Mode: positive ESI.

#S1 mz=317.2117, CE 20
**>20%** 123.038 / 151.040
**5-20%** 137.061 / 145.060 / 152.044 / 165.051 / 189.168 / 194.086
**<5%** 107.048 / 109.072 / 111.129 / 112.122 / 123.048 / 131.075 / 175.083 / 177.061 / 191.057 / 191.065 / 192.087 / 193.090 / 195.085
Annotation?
Best ion formula, uncertain: C20H29O3+. A better scan would help confirm this. It comes off at 110 s.
Ranked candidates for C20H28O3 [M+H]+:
  5,6-epoxyretinoate, CC(C=CC12OC1(C)CCCC2(C)C)=CC=CC(C)=CC(=O)O, p=0.24
  none of these, p=0.76

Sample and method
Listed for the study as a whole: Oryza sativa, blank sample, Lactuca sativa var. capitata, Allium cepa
Instrument: Waters Xevo G2 Q-Tof
This injection: tissue: leaf, stem; organism: Lindera praecox
Data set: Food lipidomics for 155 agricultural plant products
